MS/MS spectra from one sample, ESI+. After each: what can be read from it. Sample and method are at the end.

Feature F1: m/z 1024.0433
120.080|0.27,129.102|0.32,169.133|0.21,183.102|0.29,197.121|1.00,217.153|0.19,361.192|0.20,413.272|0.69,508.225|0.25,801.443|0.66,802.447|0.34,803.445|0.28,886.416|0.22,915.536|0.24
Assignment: Low-mass fragments fit 169.133 C9H17N2O+, 129.102 C6H13N2O+, 120.080 C8H10N+. Possible markers: 120.080 (phenylalanine immonium). RT 273 s.

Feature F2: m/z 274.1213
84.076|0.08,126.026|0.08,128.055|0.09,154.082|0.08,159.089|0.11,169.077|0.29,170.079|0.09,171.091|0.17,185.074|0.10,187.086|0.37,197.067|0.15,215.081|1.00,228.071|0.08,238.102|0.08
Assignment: No annotation. RT 134 s.

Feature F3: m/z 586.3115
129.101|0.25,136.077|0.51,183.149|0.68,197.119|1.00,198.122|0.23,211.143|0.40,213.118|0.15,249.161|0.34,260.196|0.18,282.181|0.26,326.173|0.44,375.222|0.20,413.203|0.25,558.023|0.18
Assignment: No annotation. RT 207 s.

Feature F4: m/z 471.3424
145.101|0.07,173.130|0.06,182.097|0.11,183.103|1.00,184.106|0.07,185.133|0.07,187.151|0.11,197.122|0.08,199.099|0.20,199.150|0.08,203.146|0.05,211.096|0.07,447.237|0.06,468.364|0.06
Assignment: Low-mass fragments fit 145.101 C11H13+. RT 298 s.

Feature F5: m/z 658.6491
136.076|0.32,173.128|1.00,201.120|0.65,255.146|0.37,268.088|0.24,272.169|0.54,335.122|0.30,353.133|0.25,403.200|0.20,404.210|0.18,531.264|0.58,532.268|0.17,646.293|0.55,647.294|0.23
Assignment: Low-mass fragments fit 173.128 C8H17N2O2+, 136.076 C8H10NO+. Possible markers: 136.076 (tyrosine immonium). RT 224 s.

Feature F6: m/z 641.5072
106.049|0.15 C3H8NO3+,145.060|0.86 C5H9N2O3+,163.069|0.21,219.214|0.23,237.220|0.73 C16H29O+,266.248|1.00 C17H32NO+,267.249|0.18,280.265|0.24,284.260|0.17,294.242|0.63 C18H32NO2+,312.252|0.47,381.271|0.36,399.285|0.24 C21H39N2O5+,639.461|0.12
Assignment: Ion C36H69N2O7+, likely [M+H]+ of C36H68N2O7; structure open. Class: Carboxylic acids and derivatives. RT 585 s.
Structure candidates for C36H68N2O7 [M+H]+, most likely first: Topostin D (D640), CCCCCCCCCCCCCC(CC(=O)NCC(=O)NC(CO)C(=O)O)OC(=O)CCCCCCCCCCCC(C)C: 21%; CC(C)CCCCCCCCCCCC(=O)OC(CCCCCCCCCCC(C)C)CC(=O)NCC(=O)NC(CO)C(=O)O: 20%; NAGlySer 15:0/16:0, CCCCCCCCCCCCCCC(=O)OC(CCCCCCCC)CCCCCCC(=O)NCC(=O)NC(CO)C(=O)O: 13%; none of these: 46%

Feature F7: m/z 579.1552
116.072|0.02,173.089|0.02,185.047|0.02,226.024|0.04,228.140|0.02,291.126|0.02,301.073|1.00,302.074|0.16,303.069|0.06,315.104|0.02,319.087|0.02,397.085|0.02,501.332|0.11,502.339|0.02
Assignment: Tentative formulas, best first: C20H33N2NaO14P+ (score 0.10, explains 79%). RT 151 s.

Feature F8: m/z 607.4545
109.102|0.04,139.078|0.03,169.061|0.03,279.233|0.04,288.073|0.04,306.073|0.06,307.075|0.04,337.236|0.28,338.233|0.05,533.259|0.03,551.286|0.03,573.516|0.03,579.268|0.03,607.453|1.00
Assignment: Ion formula probably C34H64NaO7+. RT 441 s.

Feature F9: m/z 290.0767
102.057|0.08,132.080|0.12 C9H10N+ loss of C4H2N2O5,137.055|0.13,161.036|0.21,162.018|0.13,171.096|0.09,179.041|0.11,190.060|0.08,216.076|0.14 C11H10N3O2+ loss of C2H2O3,218.057|1.00 C12H10O4+•,219.063|0.08,230.056|0.12 C11H8N3O3+ loss of C2H4O2,244.070|0.47,272.067|0.24 C13H10N3O4+ loss of H2O
Assignment: Ion C13H12N3O5+, likely [M+H]+ of C13H11N3O5; structure open. RT 161 s.

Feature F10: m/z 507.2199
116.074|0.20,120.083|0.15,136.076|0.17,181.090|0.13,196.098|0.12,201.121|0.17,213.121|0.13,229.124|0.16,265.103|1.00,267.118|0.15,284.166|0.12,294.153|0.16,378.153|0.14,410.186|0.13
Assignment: Low-mass fragments fit 136.076 C8H10NO+. Possible markers: 136.076 (tyrosine immonium). RT 178 s.

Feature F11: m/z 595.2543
317.212|0.04,321.208|0.04 C20H25N4+,321.242|0.12,433.232|0.03,448.200|0.04 C29H26N3O2+ loss of C5H9NO4,477.225|0.05,477.260|0.05,505.264|0.04,533.253|0.04,534.250|0.03,551.265|1.00 C33H35N4O4+ loss of CO2,552.269|0.29,553.270|0.08,595.256|0.05 precursor
Assignment: Ion formula probably C34H35N4O6+. RT 433 s.
Structure candidates for C34H34N4O6 [M+H]+, most likely first: C=Cc1c(C)c2cc3nc(c(CC(=O)O)c4nc(cc5[nH]c(cc1[nH]2)c(C)c5CC)C(C)=C4C(=O)O)C(CCC(=O)O)=C3C: 23%; none of these: 77%

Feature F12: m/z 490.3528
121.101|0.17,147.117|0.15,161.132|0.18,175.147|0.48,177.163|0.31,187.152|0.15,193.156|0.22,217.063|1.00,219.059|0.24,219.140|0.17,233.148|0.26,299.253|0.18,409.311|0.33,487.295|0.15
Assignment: Ion formula probably C29H48NO5+. RT 382 s.

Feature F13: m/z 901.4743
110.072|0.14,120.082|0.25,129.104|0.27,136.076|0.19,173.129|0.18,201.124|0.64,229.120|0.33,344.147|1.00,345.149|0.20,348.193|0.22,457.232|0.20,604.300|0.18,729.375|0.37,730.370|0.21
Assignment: Low-mass fragments fit 173.129 C8H17N2O2+, 136.076 C8H10NO+. Possible markers: 136.076 (tyrosine immonium). RT 294 s.

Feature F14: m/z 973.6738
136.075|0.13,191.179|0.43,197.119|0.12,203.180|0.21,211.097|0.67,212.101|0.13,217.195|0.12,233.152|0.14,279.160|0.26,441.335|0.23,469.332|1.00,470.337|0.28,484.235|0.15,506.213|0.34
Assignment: No annotation. RT 344 s.

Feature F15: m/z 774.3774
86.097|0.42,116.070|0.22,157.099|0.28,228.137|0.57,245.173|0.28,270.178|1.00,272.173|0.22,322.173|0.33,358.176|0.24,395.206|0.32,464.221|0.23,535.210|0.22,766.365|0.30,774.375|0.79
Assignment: Low-mass fragments fit 116.070 C5H10NO2+, 86.097 C5H12N+. Possible markers: 86.097 (leucine or isoleucine immonium). RT 179 s.

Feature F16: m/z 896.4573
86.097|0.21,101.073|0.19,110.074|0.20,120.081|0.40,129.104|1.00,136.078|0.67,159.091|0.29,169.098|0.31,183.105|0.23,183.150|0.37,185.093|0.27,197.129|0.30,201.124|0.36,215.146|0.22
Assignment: Low-mass fragments fit 159.091 C10H11N2+, 120.081 C8H10N+. Possible markers: 159.091 (tryptophan immonium), 120.081 (phenylalanine immonium). RT 294 s.

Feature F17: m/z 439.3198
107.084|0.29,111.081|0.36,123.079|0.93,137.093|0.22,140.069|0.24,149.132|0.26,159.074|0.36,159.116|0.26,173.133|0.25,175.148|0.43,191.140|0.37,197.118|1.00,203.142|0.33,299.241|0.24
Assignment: Ion formula C29H43O3+; adduct and structure open. RT 423 s.

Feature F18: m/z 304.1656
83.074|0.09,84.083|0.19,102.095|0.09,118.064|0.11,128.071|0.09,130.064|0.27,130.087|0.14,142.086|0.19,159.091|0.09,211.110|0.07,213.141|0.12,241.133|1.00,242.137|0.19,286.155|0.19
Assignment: Ion formula probably C16H22N3O3+. RT 41 s.

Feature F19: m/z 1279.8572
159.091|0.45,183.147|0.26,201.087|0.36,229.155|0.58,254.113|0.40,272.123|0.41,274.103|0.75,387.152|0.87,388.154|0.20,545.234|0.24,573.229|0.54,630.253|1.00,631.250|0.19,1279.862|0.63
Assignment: Low-mass fragments fit 159.091 C10H11N2+. Possible markers: 159.091 (tryptophan immonium). RT 236 s.

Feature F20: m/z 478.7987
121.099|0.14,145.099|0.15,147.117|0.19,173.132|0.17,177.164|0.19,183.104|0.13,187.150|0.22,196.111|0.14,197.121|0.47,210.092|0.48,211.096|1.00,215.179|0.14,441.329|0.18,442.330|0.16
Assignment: Low-mass fragments fit 147.117 C11H15+. RT 345 s.

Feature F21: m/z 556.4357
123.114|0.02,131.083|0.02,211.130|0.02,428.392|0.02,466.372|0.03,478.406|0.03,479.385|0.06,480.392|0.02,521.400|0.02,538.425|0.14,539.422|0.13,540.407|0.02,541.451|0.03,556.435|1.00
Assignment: Ion formula probably C35H58NO4+. RT 553 s.

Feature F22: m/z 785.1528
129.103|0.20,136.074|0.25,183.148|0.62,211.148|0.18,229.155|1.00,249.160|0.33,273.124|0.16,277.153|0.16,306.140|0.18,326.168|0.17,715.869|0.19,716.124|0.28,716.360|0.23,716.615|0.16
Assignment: Low-mass fragments fit 129.103 C6H13N2O+. RT 210 s.

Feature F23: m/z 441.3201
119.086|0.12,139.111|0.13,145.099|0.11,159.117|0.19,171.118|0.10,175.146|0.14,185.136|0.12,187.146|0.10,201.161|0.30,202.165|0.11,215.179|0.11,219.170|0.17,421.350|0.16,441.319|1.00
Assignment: Ion formula probably C25H45O6+. The call may need more than this one scan. RT 411 s.

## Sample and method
Organism: Mus musculus
Instrument: impact
Run details: health: healthy; extract: methanol-water (1:1); material: caecum tissue; method: C18 RP-UHPLC, Bruker Maxis Impact, positive ESI
Data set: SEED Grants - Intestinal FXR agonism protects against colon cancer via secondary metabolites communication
